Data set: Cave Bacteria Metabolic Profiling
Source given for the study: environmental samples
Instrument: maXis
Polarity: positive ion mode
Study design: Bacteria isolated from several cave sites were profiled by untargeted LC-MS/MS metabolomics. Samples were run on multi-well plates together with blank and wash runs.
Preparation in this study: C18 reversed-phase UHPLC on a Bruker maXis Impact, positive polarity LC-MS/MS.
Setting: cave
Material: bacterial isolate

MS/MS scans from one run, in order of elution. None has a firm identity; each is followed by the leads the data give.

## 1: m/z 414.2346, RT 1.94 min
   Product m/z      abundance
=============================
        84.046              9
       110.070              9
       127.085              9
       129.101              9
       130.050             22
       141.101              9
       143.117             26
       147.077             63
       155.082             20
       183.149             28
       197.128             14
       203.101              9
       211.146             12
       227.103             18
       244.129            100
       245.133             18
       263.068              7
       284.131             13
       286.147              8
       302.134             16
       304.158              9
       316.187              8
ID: Ion C18H32N5O6+, likely [M+H]+ of C18H31N5O6; structure open. Likely class: Polypeptides. A better scan would help confirm this. Confidence 0.93.
Candidates for C18H31N5O6 [M+H]+, with the chance of each: 0.07 CC(C)CC(NC(=O)C(C)N)C(=O)NC(CC(N)=O)C(=O)N1CCCC1C(=O)O (in silico); 0.04 CCC(C)C(NC(=O)C(C)N)C(=O)NC(CC(N)=O)C(=O)N1CCCC1C(=O)O (in silico); 0.89 something else
Peak formulas, by exact mass: 316.187 C14H26N3O5+; 302.134 C12H20N3O6+; 244.129 C10H18N3O4+; 227.103 C10H15N2O4+; 197.128 C10H17N2O2+; 183.149 C10H19N2O+; 155.082 C7H11N2O2+; 147.077 C5H11N2O3+; 143.117 C7H15N2O+; 141.101 C7H13N2O+; 130.050 C5H8NO3+; 110.070 C5H8N3+; 84.046 C4H6NO+

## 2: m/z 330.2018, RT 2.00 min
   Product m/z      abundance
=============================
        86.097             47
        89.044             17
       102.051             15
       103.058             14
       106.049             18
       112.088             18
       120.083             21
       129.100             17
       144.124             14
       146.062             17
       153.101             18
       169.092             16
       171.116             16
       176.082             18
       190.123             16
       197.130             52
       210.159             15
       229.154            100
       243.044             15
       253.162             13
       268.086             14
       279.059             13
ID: Ion C15H28N3O5+, likely [M+H]+ of C15H27N3O5; structure open. A better scan would help confirm this. Confidence 0.84.
Candidates for C15H27N3O5 [M+H]+, with the chance of each: 0.30 Ile-Pro-Thr, CCC(C)C(N)C(=O)N1CCCC1C(=O)NC(C(=O)O)C(C)O; 0.14 Leu-Pro-Thr, CC(C)CC(N)C(=O)N1CCCC1C(=O)NC(C(=O)O)C(C)O; 0.56 something else
Peak formulas, by exact mass: 229.154 C11H21N2O3+; 210.159 C11H20N3O+; 197.130 C10H17N2O2+; 190.123 C12H16NO+; 176.082 C9H10N3O+; 171.116 C13H15+; 153.101 C8H13N2O+; 146.062 C9H8NO+; 120.083 C8H10N+; 112.088 C5H10N3+; 106.049 C3H8NO3+; 86.097 C5H12N+

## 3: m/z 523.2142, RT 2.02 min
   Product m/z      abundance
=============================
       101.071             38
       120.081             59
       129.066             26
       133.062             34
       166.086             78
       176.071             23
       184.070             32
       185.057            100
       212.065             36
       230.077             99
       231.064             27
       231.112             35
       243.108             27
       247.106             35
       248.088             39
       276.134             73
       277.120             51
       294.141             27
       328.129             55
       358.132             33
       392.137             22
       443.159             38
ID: Low-mass fragments fit 101.071 C4H9N2O+. Formula candidates: C21H35N2O13+ (score 0.16, explains 100%). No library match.

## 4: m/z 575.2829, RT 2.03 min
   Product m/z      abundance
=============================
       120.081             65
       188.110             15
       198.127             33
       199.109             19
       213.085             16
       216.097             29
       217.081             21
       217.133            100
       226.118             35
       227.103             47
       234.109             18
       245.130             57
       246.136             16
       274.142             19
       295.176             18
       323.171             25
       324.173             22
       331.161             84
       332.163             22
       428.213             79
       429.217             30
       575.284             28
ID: Best ion formula, uncertain: C27H39N6O8+. Confidence 0.59.
Candidates for C27H38N6O8 [M+H]+, with the chance of each: 0.12 NC(=O)CCC(NC(=O)C1CCCN1C(=O)C1CCCN1C(=O)C(N)Cc1ccccc1)C(=O)NC(CO)C(=O)O; 0.88 something else
Peak formulas, by exact mass: 575.284 C27H39N6O8+ precursor; 245.130 C14H17N2O2+; 234.109 C8H16N3O5+; 226.118 C10H16N3O3+; 217.133 C13H17N2O+; 216.097 C8H14N3O4+; 199.109 C9H15N2O3+; 198.127 C14H16N+; 120.081 C8H10N+

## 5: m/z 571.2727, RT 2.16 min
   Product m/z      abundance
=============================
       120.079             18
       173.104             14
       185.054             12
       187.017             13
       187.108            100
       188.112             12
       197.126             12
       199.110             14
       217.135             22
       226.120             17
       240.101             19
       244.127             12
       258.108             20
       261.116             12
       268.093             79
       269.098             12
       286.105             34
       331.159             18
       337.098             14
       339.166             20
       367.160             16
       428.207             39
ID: Ion C24H39N6O10+, likely [M+H]+ of C24H38N6O10; structure open. A better scan would help confirm this. Confidence 0.74.
Peak formulas, by exact mass: 337.098 C10H17N4O9+; 268.093 C11H14N3O5+; 258.108 C10H16N3O5+; 217.135 C13H17N2O+; 197.126 C5H17N4O4+; 187.108 C8H15N2O3+; 173.104 C6H13N4O2+

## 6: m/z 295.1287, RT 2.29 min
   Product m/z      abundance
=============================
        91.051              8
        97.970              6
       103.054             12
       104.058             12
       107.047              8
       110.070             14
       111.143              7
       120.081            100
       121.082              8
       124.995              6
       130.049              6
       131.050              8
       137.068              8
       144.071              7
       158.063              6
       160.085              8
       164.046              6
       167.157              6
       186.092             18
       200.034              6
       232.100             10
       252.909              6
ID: Ion C14H19N2O5+, likely [M+H]+ of C14H18N2O5; structure open. Likely class: Carboxylic acids and derivatives. Confidence 0.86.
Candidates for C14H18N2O5 [M+H]+, with the chance of each: 0.26 Glutamylphenylalanine, NC(CCC(=O)NC(Cc1ccccc1)C(=O)O)C(=O)O; 0.74 something else
Peak formulas, by exact mass: 200.034 C11H6NO3+; 186.092 C12H12NO+; 131.050 C9H7O+; 130.049 C5H8NO3+; 120.081 C8H10N+; 107.047 C2H7N2O3+; 103.054 C8H7+; 91.051 C2H7N2O2+

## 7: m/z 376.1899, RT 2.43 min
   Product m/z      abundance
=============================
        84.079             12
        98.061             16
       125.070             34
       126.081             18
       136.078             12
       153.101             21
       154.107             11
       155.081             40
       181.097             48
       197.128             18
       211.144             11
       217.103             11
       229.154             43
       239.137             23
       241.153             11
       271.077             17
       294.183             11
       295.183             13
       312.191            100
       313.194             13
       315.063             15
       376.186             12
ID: Ion C19H26N3O5+, likely [M+H]+ of C19H25N3O5; structure open. A better scan would help confirm this. Confidence 0.77.
Candidates for C19H25N3O5 [M+H]+, with the chance of each: 0.45 Pro-Tyr-Pro, O=C(NC(Cc1ccc(O)cc1)C(=O)N1CCCC1C(=O)O)C1CCCN1; 0.06 Tyr-Pro-Pro, NC(Cc1ccc(O)cc1)C(=O)N1CCCC1C(=O)N1CCCC1C(=O)O; 0.49 something else
Peak formulas, by exact mass: 376.186 C19H26N3O5+ precursor; 294.183 C15H24N3O3+; 241.153 C12H21N2O3+; 239.137 C12H19N2O3+; 229.154 C11H21N2O3+; 217.103 C17H13+; 211.144 C11H19N2O2+; 197.128 C10H17N2O2+; 181.097 C9H13N2O2+; 155.081 C7H11N2O2+; 153.101 C8H13N2O+; 125.070 C6H9N2O+; 98.061 C5H8NO+; 84.079 C5H10N+

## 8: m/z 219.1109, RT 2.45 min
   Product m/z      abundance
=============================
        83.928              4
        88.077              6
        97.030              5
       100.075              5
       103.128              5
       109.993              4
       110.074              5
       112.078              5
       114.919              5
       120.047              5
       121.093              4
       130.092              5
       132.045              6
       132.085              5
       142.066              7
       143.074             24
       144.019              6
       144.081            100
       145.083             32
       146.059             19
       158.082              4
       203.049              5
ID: Best ion formula, uncertain: C12H15N2O2+. A better scan would help confirm this. Confidence 0.72.
Peak formulas, by exact mass: 146.059 C9H8NO+; 144.081 C10H10N+; 142.066 C10H8N+; 132.045 C8H6NO+; 112.078 C6H10NO+; 100.075 C5H10NO+; 97.030 C5H5O2+; 88.077 C4H10NO+

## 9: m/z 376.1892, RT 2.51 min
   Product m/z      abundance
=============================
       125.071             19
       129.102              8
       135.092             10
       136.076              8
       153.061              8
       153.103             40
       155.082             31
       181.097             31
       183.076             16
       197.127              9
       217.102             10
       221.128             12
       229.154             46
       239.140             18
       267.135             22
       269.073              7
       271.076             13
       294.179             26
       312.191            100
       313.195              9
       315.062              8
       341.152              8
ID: Best ion formula, uncertain: C16H30N3O5S+. Confidence 0.66.
Peak formulas, by exact mass: 341.152 C16H25N2O4S+; 312.191 C15H26N3O4+; 294.179 C15H24N3O3+; 229.154 C11H21N2O3+; 221.128 C12H17N2O2+; 197.127 C10H17N2O2+; 183.076 C8H11N2O3+; 181.097 C9H13N2O2+; 155.082 C7H11N2O2+; 153.103 C8H13N2O+; 136.076 C8H10NO+; 135.092 C8H11N2+; 129.102 C6H13N2O+; 125.071 C6H9N2O+

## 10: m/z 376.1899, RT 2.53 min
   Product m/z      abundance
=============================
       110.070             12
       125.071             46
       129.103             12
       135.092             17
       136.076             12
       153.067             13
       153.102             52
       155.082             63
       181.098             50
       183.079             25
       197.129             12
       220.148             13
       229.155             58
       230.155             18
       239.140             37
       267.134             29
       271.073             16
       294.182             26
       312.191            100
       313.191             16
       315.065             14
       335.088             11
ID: Best ion formula, uncertain: C16H30N3O5S+. Confidence 0.66.
Peak formulas, by exact mass: 312.191 C15H26N3O4+; 267.134 C13H19N2O4+; 229.155 C11H21N2O3+; 220.148 C9H22N3OS+; 197.129 C10H17N2O2+; 181.098 C9H13N2O2+; 155.082 C7H11N2O2+; 153.102 C8H13N2O+; 153.067 C7H9N2O2+; 136.076 C8H10NO+; 135.092 C8H11N2+; 129.103 C6H13N2O+; 125.071 C6H9N2O+; 110.070 C5H8N3+

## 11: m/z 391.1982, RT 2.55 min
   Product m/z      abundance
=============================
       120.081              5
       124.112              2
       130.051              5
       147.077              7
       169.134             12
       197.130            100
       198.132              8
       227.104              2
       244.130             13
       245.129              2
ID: Best ion formula, uncertain: C19H27N4O5+. Another ion of the same compound would help confirm this. Confidence 0.56.
Peak formulas, by exact mass: 244.130 C10H18N3O4+; 197.130 C10H17N2O2+; 169.134 C9H17N2O+; 147.077 C5H11N2O3+; 130.051 C5H8NO3+; 120.081 C8H10N+

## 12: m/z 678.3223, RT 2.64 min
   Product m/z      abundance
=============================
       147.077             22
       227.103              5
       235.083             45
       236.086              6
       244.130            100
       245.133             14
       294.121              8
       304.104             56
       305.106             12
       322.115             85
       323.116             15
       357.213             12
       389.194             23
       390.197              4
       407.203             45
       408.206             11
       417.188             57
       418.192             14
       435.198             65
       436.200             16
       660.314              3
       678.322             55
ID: Best ion formula, uncertain: C29H44N9O10+. Confidence 0.61.
Peak formulas, by exact mass: 678.322 C29H44N9O10+ precursor; 147.077 C5H11N2O3+

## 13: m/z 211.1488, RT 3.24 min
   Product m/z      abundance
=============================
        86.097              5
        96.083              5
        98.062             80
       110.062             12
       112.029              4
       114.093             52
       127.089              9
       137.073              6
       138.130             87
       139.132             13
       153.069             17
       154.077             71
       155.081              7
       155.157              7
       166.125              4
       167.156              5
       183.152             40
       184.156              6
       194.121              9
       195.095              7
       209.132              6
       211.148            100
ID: Precursor loses CO to 183.152. No confident formula. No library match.

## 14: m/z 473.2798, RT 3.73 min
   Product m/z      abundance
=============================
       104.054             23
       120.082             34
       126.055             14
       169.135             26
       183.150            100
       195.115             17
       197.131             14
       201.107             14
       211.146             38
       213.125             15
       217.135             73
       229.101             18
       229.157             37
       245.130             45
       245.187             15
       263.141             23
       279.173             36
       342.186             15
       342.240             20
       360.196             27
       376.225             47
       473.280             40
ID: Formula candidates: C30H37N2O3+ (score 0.26, explains 92%). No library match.

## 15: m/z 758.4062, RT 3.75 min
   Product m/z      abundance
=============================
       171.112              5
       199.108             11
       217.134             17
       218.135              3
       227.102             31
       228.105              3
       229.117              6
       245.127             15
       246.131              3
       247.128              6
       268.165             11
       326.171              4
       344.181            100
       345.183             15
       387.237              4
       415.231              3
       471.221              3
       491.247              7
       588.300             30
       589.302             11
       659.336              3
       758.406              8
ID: Ion C37H56N7O10+, likely [M+H]+ of C37H55N7O10; structure open. Confidence 0.88.
Candidates for C37H55N7O10 [M+H]+, with the chance of each: 0.22 CC(NC(=O)C(N)C(C)C)C(=O)N1CCCC1C(=O)NC(Cc1ccccc1)C(=O)N1CCCC1C(=O)NC(CCC(=O)O)C(=O)NC(C(=O)O)C(C)C (in silico); 0.78 something else
Peak formulas, by exact mass: 217.134 C13H17N2O+; 199.108 C9H15N2O3+; 171.112 C8H15N2O2+

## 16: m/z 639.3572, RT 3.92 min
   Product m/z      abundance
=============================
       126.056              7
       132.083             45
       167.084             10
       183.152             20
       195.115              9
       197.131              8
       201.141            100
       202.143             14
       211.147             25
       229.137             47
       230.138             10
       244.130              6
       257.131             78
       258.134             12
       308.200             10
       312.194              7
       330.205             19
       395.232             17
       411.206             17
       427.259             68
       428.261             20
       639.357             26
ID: Best ion formula, uncertain: C33H47N6O7+. A better scan would help confirm this. Confidence 0.73.
Peak formulas, by exact mass: 639.357 C33H47N6O7+ precursor; 411.206 C22H27N4O4+; 244.130 C10H18N3O4+; 201.141 C13H17N2+; 167.084 C8H11N2O2+; 132.083 C9H10N+; 126.056 C6H8NO2+

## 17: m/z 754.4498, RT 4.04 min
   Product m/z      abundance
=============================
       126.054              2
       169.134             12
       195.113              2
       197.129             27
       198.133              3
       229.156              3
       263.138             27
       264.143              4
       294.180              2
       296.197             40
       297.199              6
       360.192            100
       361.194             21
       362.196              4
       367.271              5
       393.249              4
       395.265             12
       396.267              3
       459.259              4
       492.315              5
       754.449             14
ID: Ion C39H60N7O8+, likely [M+H]+ of C39H59N7O8; structure open. Likely class: Polypeptides. Confidence 0.89.
Candidates for C39H59N7O8 [M+H]+, with the chance of each: 0.12 CC(C)C(N)C(=O)N1CCCC1C(=O)NC(C(=O)NC(C(=O)N1CCCC1C(=O)N1CCCC1C(=O)NC(Cc1ccccc1)C(=O)O)C(C)C)C(C)C (in silico); 0.88 something else
Peak formulas, by exact mass: 754.449 C39H60N7O8+ precursor; 296.197 C15H26N3O3+; 263.138 C14H19N2O3+; 197.129 C10H17N2O2+; 169.134 C9H17N2O+

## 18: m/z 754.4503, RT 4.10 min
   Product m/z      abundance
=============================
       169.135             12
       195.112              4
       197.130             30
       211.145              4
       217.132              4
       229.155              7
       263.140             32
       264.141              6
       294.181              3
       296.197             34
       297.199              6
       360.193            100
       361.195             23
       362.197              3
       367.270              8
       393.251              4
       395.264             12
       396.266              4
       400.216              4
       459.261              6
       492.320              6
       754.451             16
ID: Ion C39H60N7O8+, likely [M+H]+ of C39H59N7O8; structure open. Confidence 0.88.
Candidates for C39H59N7O8 [M+H]+, with the chance of each: 0.12 CC(C)C(N)C(=O)N1CCCC1C(=O)NC(C(=O)NC(C(=O)N1CCCC1C(=O)N1CCCC1C(=O)NC(Cc1ccccc1)C(=O)O)C(C)C)C(C)C (in silico); 0.88 something else
Peak formulas, by exact mass: 754.451 C39H60N7O8+ precursor; 296.197 C15H26N3O3+; 263.140 C14H19N2O3+; 229.155 C11H21N2O3+; 211.145 C11H19N2O2+; 197.130 C10H17N2O2+; 169.135 C9H17N2O+

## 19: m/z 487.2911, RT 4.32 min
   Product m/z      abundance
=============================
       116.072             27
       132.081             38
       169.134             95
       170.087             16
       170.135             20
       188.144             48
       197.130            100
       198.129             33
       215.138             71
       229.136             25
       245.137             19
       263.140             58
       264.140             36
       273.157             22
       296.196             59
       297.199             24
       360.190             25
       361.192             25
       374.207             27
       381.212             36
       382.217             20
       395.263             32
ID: Ion C26H39N4O5+, likely [M+H]+ of C26H38N4O5; structure open. A better scan would help confirm this. Confidence 0.73.
Peak formulas, by exact mass: 395.263 C20H35N4O4+; 381.212 C18H29N4O5+; 374.207 C20H28N3O4+; 361.192 C23H25N2O2+; 360.190 C19H26N3O4+; 296.196 C15H26N3O3+; 264.140 C18H18NO+; 263.140 C14H19N2O3+; 229.136 C14H17N2O+; 215.138 C10H19N2O3+; 198.129 C14H16N+; 197.130 C10H17N2O2+; 188.144 C13H18N+; 169.134 C9H17N2O+; 132.081 C9H10N+; 116.072 C5H10NO2+

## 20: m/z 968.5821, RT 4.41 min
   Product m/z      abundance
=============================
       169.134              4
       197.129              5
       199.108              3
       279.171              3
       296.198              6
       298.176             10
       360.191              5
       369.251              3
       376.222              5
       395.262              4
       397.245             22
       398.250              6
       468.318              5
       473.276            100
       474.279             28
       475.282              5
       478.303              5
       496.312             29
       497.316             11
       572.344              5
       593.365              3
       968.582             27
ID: Tentatively CC(C)CC(NC(=O)C(Cc1ccccc1)NC(=O)C1CCCN1C(=O)C1CCCN1C(=O)C(NC(=O)C(NC(=O)C(NC(=O)C1CCCN1C(=O)C(N)C(C)O)C(C)C)C(C)C)C(C)C)C(=O)O or a related isomer (C49H77N9O11, [M+H]+). Confidence 0.51.
Candidates for C49H77N9O11 [M+H]+, with the chance of each: 0.38 CC(C)CC(NC(=O)C(Cc1ccccc1)NC(=O)C1CCCN1C(=O)C1CCCN1C(=O)C(NC(=O)C(NC(=O)C(NC(=O)C1CCCN1C(=O)C(N)C(C)O)C(C)C)C(C)C)C(C)C)C(=O)O; 0.62 something else
Peak formulas, by exact mass: 968.582 C49H78N9O11+ precursor; 197.129 C10H17N2O2+

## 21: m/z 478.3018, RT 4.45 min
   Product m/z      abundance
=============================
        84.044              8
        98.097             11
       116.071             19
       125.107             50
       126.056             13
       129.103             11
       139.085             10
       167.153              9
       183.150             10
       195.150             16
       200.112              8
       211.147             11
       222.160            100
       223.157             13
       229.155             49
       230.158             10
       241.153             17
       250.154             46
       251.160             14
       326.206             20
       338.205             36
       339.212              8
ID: Ion C24H40N5O5+, likely [M+H]+ of C24H39N5O5; structure open. Confidence 0.84.
Peak formulas, by exact mass: 338.205 C17H28N3O4+; 326.206 C16H28N3O4+; 250.154 C13H20N3O2+; 229.155 C11H21N2O3+; 222.160 C12H20N3O+; 211.147 C16H19+; 200.112 C7H14N5O2+; 195.150 C11H19N2O+; 183.150 C10H19N2O+; 167.153 C10H19N2+; 129.103 C6H13N2O+; 126.056 C6H8NO2+; 125.107 C7H13N2+; 116.071 C5H10NO2+; 98.097 C6H12N+; 84.044 C4H6NO+

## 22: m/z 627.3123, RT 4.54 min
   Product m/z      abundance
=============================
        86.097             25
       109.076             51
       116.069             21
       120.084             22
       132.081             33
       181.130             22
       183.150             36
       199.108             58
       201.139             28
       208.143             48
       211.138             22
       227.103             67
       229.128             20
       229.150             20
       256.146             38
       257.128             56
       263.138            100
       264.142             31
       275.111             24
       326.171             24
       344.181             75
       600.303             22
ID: Precursor loses HCN to 600.303. Low-mass fragments fit 116.069 C5H10NO2+, 86.097 C5H12N+. No confident formula. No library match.
